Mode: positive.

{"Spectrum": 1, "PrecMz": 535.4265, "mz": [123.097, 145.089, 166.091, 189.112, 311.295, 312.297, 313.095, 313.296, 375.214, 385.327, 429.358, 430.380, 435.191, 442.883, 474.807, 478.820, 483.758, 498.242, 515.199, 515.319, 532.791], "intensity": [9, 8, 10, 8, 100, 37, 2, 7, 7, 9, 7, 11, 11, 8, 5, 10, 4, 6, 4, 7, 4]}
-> Likely formula C29H58O8 ([M+H]+, ion C29H59O8+). A better scan would help confirm this. (p = 0.74). tR 7.9 min.
Peak assignments: m/z 429.358 C25H49O5+; m/z 385.327 C23H45O4+; m/z 311.295 C20H39O2+; m/z 189.112 C9H17O4+

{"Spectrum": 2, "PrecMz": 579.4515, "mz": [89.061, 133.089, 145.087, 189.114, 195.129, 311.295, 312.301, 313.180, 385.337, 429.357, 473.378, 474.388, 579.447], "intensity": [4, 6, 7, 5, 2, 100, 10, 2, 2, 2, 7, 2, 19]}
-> Best ion formula, uncertain: C31H63O9+. (p = 0.60). tR 7.8 min.
Peak assignments: m/z 579.447 C31H63O9+ (precursor); m/z 311.295 C20H39O2+; m/z 189.114 C9H17O4+; m/z 145.087 C7H13O3+
Structure candidates for C31H62O9 [M+H]+, most likely first: CCCCCCCCCCCCCCCCCC(=O)OCCOCC(COCCOCCOCCO)OCCO (in silico) (10%); not listed (90%)

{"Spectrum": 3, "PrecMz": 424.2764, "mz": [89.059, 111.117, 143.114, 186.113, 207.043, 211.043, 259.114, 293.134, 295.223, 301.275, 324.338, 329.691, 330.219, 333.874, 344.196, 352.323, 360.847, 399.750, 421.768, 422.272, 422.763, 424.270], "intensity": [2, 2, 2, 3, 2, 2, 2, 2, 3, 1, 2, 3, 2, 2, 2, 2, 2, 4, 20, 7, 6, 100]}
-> Unknown. tR 6.5 min.

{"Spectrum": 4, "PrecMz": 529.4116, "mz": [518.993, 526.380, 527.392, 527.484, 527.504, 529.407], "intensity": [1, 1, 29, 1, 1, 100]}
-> Best ion formula, uncertain: C28H58NaO7+. This ion alone may not settle the call. tR 8.0 min.

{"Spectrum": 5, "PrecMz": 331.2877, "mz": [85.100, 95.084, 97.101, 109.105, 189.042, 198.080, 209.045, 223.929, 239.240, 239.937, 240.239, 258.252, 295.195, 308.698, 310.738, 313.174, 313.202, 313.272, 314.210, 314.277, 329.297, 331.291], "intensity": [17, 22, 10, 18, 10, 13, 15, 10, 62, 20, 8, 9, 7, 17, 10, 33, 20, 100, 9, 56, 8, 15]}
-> Likely formula C19H38O4 ([M+H]+, ion C19H39O4+). Much of the strong signal is not assigned to this ion. tR 7.2 min.

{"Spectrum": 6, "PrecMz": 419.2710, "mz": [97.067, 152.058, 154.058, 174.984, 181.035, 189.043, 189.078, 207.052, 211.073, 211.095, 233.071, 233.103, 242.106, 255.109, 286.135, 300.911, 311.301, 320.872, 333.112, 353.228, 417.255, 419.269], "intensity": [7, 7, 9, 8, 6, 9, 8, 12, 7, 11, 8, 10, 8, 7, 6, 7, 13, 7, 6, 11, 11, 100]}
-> Unassigned. tR 7.8 min.

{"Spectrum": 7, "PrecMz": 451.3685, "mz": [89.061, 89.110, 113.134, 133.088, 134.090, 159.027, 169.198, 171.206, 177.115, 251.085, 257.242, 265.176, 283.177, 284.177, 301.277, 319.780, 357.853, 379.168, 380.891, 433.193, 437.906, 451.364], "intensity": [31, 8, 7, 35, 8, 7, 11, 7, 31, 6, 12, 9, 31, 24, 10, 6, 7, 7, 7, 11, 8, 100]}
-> Best ion formula, uncertain: C24H51O7+. A better scan would help confirm this. tR 6.7 min.

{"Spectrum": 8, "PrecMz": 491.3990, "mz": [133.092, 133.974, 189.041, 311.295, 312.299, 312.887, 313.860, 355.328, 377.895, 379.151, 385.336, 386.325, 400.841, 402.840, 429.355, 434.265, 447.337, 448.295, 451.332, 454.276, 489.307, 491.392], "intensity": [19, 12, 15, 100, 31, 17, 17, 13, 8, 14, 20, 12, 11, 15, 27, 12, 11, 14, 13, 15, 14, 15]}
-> Composition C27H55O7+; not identified further. A better scan would help confirm this. Much of the strong signal is not assigned to this ion. tR 7.9 min.

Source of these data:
Species: Homo sapiens
Mass spectrometer: maXis
Material: facial skin swab
Method: C18 reverse phase, ESI positive, maXis
Extract: ethanol-water 1:1
Clinical group: healthy
Study: Shiseido skin samples
